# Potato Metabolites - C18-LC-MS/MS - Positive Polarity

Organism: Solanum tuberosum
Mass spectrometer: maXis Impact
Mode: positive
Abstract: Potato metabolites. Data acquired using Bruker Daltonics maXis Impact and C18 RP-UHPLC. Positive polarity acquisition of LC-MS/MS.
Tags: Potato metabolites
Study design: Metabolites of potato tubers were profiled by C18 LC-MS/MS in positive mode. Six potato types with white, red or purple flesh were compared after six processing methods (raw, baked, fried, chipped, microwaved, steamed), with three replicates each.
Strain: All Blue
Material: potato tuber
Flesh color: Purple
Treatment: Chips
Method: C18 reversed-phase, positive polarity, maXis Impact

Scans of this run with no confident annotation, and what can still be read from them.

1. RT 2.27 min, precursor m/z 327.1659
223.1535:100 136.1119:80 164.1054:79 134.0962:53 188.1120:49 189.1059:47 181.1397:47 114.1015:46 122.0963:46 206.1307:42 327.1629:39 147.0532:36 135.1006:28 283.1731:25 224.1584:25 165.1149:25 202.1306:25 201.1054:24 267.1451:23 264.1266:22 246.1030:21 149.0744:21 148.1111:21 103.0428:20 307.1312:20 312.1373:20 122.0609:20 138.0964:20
Candidate ion formulas, none certain: C14H23N4O5+ 0.13. Precursor loses C2H4O2 to 267.1451, C6H10O5 to 165.1149. Low-mass fragments fit 136.1119 C9H14N+, 135.1006 C6H15O3+, 134.0962 C9H12N+, 122.0963 C8H12N+, 122.0609 C7H8NO+, 114.1015 C5H12N3+.

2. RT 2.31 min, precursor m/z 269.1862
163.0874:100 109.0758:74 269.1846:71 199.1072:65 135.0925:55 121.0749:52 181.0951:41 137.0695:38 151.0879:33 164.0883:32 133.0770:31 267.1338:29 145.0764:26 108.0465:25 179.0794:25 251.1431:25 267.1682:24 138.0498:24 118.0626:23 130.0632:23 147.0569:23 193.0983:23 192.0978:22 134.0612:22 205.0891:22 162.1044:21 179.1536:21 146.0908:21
Candidate ion formulas, none certain: C14H25N2O3+ 0.21. Low-mass fragments fit 109.0758 C6H9N2+.

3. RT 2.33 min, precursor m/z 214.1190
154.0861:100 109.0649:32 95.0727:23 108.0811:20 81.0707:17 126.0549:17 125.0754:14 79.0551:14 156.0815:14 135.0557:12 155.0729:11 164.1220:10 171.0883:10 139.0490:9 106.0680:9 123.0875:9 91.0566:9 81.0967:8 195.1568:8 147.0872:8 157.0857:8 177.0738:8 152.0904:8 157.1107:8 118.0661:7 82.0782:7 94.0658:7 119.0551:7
Ion formula probably C9H16N3O3+. (p = 0.66).
Annotated peaks: m/z 79.0551 C6H7+ (C3H9N3O3 lost); m/z 81.0707 C6H9+ (C3H7N3O3 lost); m/z 94.0658 C6H8N+ (C3H8N2O3 lost); m/z 108.0811 C7H10N+ (C2H6N2O3 lost); m/z 109.0649 C7H9O+ (C2H7N3O2 lost); m/z 118.0661 C8H8N+ (CH8N2O3 lost); m/z 126.0549 C6H8NO2+ (C3H8N2O lost); m/z 135.0557 C7H7N2O+ (C2H9NO2 lost); m/z 139.0490 C6H7N2O2+ (C3H9NO lost); m/z 154.0861 C8H12NO2+ (CH4N2O lost); m/z 157.0857 C8H13O3+ (CH3N3 lost)

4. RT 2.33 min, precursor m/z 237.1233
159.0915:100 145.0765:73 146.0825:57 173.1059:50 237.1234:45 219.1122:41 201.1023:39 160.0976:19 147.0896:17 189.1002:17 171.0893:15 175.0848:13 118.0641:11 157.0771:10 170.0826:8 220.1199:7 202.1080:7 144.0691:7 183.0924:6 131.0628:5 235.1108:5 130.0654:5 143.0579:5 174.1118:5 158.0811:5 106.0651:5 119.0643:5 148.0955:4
Likely formula C12H16N2O3 ([M+H]+, ion C12H17N2O3+). (p = 0.80).
Annotated peaks: m/z 106.0651 C7H8N+ (C5H9NO3 lost); m/z 118.0641 C8H8N+ (C4H9NO3 lost); m/z 130.0654 C9H8N+ (C3H9NO3 lost); m/z 145.0765 C9H9N2+ (C3H8O3 lost); m/z 157.0771 C10H9N2+ (C2H8O3 lost); m/z 159.0915 C10H11N2+ (C2H6O3 lost); m/z 173.1059 C11H13N2+ (CH2O2 + H2O lost); m/z 183.0924 C12H11N2+ (3 H2O lost); m/z 201.1023 C12H13N2O+ (2 H2O lost); m/z 219.1122 C12H15N2O2+ (H2O lost); m/z 237.1234 C12H17N2O3+ precursor

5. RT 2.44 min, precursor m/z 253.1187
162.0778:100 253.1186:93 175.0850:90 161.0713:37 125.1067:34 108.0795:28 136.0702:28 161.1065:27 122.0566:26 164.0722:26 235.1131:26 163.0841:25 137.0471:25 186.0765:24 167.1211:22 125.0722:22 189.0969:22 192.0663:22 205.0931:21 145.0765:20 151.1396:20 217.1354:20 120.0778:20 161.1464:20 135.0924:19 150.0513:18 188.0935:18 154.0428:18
Ion formula probably C12H17N2O4+. (p = 0.54).
Annotated peaks: m/z 108.0795 C7H10N+ (C5H7NO4 lost); m/z 125.1067 C7H13N2+ (C5H4O4 lost); m/z 135.0924 C8H11N2+ (C4H6O4 lost); m/z 137.0471 C7H7NO2+•; m/z 145.0765 C9H9N2+ (C3H8O4 lost); m/z 161.0713 C9H9N2O+ (C3H8O3 lost); m/z 161.1065 C10H13N2+ (C2H4O4 lost); m/z 162.0778 C9H10N2O+•; m/z 186.0765 C8H12NO4+ (C4H5N lost); m/z 188.0935 C11H12N2O+•; m/z 192.0663 C10H10NO3+ (C2H7NO lost); m/z 253.1186 C12H17N2O4+ precursor

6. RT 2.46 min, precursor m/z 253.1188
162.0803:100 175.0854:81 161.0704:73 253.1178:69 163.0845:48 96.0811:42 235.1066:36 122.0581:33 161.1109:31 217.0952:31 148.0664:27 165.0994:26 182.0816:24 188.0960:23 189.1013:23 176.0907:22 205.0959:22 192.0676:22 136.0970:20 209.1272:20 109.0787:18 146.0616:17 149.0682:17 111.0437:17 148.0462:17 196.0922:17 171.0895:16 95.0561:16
Likely formula C12H16N2O4 ([M+H]+, ion C12H17N2O4+).

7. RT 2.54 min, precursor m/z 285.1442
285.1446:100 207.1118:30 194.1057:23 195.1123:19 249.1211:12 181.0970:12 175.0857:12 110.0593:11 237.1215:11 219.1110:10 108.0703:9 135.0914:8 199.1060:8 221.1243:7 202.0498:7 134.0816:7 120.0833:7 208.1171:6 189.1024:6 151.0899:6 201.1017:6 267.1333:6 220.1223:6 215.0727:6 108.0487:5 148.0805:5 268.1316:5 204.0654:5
Likely formula C13H20N2O5 ([M+H]+, ion C13H21N2O5+). (p = 0.80).
Annotated peaks: m/z 110.0593 C6H8NO+ (C7H13NO4 lost); m/z 134.0816 C5H12NO3+ (C8H9NO2 lost); m/z 135.0914 C8H11N2+ (C5H10O5 lost); m/z 175.0857 C10H11N2O+ (C3H10O4 lost); m/z 181.0970 C9H13N2O2+ (C4H8O3 lost); m/z 189.1024 C11H13N2O+ (C2H8O4 lost); m/z 194.1057 C10H14N2O2+•; m/z 195.1123 C10H15N2O2+ (C3H6O3 lost); m/z 201.1017 C12H13N2O+ (CH8O4 lost); m/z 204.0654 C11H10NO3+ (C2H11NO2 lost); m/z 207.1118 C11H15N2O2+ (C2H6O3 lost); m/z 219.1110 C12H15N2O2+ (CH6O3 lost); m/z 237.1215 C12H17N2O3+ (CH4O2 lost); m/z 267.1333 C13H19N2O4+ (H2O lost); m/z 285.1446 C13H21N2O5+ precursor

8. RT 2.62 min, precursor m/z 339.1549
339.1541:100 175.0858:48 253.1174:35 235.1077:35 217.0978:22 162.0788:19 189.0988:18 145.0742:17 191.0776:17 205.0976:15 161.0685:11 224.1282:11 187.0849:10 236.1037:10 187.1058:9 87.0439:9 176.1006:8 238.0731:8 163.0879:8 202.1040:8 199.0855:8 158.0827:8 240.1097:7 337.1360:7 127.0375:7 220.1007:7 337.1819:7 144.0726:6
Likely formula C16H22N2O6 ([M+H]+, ion C16H23N2O6+). (p = 0.86).
Annotated peaks: m/z 87.0439 C4H7O2+; m/z 158.0827 C10H10N2+•; m/z 162.0788 C9H10N2O+•; m/z 175.0858 C10H11N2O+ (C6H12O5 lost); m/z 205.0976 C11H13N2O2+ (C5H10O4 lost); m/z 217.0978 C12H13N2O2+ (C4H10O4 lost); m/z 220.1007 C15H12N2+•; m/z 224.1282 C12H18NO3+ (C4H5NO3 lost); m/z 235.1077 C12H15N2O3+ (C4H8O3 lost); m/z 236.1037 C13H16O4+•; m/z 238.0731 C14H10N2O2+•; m/z 240.1097 C11H16N2O4+•; m/z 253.1174 C12H17N2O4+ (C4H6O2 lost); m/z 339.1541 C16H23N2O6+ precursor

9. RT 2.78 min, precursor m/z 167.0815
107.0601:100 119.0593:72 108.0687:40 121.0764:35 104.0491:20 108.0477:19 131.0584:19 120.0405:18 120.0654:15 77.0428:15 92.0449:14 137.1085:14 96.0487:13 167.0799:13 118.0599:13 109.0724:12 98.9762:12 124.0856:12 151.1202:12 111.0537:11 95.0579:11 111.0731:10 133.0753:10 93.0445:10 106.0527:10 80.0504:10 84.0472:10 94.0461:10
Likely formula C8H10N2O2 ([M+H]+, ion C8H11N2O2+). (p = 0.84).
Annotated peaks: m/z 80.0504 C5H6N+ (C3H5NO2 lost); m/z 93.0445 C5H5N2+ (C3H6O2 lost); m/z 104.0491 C7H6N+ (CH5NO2 lost); m/z 107.0601 C6H7N2+ (C2H4O2 lost); m/z 108.0687 C6H8N2+•; m/z 119.0593 C7H7N2+ (CH4O2 lost); m/z 121.0764 C7H9N2+ (CH2O2 lost); m/z 167.0799 C8H11N2O2+ precursor
Structure candidates for C8H10N2O2 [M+H]+, most likely first: 5,7,8,9-tetrahydrooxepino[3,4-b]pyrazin-8-ol, OC1COCc2nccnc2C1 (20%); something else (80%)

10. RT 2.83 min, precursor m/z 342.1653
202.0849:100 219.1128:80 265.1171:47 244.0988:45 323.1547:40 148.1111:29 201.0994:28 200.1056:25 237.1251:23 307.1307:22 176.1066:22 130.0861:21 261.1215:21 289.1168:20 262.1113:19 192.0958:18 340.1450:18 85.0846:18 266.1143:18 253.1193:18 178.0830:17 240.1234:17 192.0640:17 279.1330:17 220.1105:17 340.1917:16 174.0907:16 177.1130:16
Candidate ion formulas, none certain: C15H24N3O6+ 0.18.

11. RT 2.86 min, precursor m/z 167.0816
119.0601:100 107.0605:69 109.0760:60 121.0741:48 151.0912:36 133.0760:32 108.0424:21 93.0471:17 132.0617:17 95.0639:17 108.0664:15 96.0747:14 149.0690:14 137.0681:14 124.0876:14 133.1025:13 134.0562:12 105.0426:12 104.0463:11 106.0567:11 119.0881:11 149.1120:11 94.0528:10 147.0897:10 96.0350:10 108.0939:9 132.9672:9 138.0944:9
Likely formula C8H10N2O2 ([M+H]+, ion C8H11N2O2+).

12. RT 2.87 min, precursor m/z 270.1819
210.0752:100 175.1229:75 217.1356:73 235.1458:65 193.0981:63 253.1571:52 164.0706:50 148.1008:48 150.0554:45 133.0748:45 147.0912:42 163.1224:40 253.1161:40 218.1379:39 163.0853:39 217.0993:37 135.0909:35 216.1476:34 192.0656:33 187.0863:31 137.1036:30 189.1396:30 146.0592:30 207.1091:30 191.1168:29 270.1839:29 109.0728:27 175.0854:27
Precursor loses H2O + NH3 to 235.1458. Low-mass fragments fit 163.1224 C10H15N2+.

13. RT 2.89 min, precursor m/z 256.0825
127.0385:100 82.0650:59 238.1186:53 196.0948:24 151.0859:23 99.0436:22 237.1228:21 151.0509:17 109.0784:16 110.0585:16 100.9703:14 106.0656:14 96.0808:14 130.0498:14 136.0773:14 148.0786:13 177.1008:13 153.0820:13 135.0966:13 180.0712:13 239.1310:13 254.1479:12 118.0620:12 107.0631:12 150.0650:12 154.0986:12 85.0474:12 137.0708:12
Ion formula probably C11H14NO6+. Much of the strong signal is not assigned to this ion.

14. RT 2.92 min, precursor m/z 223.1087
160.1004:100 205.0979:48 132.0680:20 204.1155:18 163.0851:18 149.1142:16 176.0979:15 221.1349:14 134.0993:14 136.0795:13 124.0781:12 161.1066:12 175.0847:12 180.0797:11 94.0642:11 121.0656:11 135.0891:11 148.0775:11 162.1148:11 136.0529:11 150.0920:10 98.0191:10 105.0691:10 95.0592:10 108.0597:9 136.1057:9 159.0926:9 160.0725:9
Likely formula C11H14N2O3 ([M+H]+, ion C11H15N2O3+). This scan alone may not settle the call. (p = 0.78).
Annotated peaks: m/z 94.0642 C6H8N+ (C5H7NO3 lost); m/z 95.0592 C5H7N2+ (C6H8O3 lost); m/z 105.0691 C8H9+ (C3H6N2O3 lost); m/z 121.0656 C8H9O+ (C3H6N2O2 lost); m/z 132.0680 C8H8N2+•; m/z 136.0529 C8H8O2+•; m/z 150.0920 C9H12NO+ (C2H3NO2 lost); m/z 159.0926 C10H11N2+ (CH2O2 + H2O lost); m/z 160.1004 C10H12N2+•; m/z 162.1148 C10H14N2+•; m/z 205.0979 C11H13N2O2+ (H2O lost)

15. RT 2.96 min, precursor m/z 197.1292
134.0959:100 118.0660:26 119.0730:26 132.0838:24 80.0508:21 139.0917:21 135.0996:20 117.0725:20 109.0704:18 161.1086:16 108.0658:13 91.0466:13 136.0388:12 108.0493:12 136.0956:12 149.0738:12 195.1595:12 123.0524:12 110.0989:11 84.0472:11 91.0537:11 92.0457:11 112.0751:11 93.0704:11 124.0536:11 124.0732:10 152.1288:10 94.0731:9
Likely formula C10H16N2O2 ([M+H]+, ion C10H17N2O2+). Much of the strong signal is not assigned to this ion.

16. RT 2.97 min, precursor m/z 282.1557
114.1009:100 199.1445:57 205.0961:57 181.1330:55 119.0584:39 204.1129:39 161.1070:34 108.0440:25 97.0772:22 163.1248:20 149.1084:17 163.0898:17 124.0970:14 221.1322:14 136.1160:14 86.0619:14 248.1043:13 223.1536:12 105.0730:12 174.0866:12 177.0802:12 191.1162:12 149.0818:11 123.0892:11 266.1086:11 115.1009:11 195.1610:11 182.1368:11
Low-mass fragments fit 161.1070 C10H13N2+.

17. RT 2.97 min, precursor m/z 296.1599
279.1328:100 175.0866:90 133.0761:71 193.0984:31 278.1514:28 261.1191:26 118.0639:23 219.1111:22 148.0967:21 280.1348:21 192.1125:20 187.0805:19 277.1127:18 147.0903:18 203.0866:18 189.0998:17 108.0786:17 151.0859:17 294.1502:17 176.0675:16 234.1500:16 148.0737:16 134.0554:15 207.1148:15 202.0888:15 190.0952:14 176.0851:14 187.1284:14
Likely formula C14H21N3O4 ([M+H]+, ion C14H22N3O4+). (p = 0.83).
Annotated peaks: m/z 118.0639 C8H8N+ (C6H14N2O4 lost); m/z 133.0761 C8H9N2+ (C6H13NO4 lost); m/z 134.0554 C3H8N3O3+ (C11H14O lost); m/z 148.0967 C6H14NO3+ (C8H8N2O lost); m/z 151.0859 C8H11N2O+ (C6H11NO3 lost); m/z 175.0866 C10H11N2O+ (C4H11NO3 lost); m/z 176.0675 C5H10N3O4+ (C9H12 lost); m/z 192.1125 C10H14N3O+ (C4H8O3 lost); m/z 193.0984 C10H13N2O2+ (C4H9NO2 lost); m/z 219.1111 C12H15N2O2+ (C2H7NO2 lost); m/z 278.1514 C14H20N3O3+ (H2O lost); m/z 279.1328 C14H19N2O4+ (NH3 lost)

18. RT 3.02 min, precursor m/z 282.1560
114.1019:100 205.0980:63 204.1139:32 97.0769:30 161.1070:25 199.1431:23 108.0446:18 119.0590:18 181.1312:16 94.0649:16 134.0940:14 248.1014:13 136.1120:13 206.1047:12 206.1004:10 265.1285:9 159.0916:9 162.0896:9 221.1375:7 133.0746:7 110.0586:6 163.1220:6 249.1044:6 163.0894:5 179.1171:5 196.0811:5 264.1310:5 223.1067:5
Candidate ion formulas, none certain: C12H20N5O3+ 0.45. Low-mass fragments fit 161.1070 C10H13N2+, 136.1120 C9H14N+, 114.1019 C5H12N3+, 97.0769 C5H9N2+, 94.0649 C6H8N+.

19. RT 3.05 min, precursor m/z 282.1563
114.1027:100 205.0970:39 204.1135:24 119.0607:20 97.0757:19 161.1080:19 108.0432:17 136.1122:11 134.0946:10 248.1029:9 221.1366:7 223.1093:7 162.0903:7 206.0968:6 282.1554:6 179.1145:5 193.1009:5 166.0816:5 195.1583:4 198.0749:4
Candidate ion formulas, none certain: C12H20N5O3+ 0.33. Low-mass fragments fit 136.1122 C9H14N+, 97.0757 C5H9N2+.
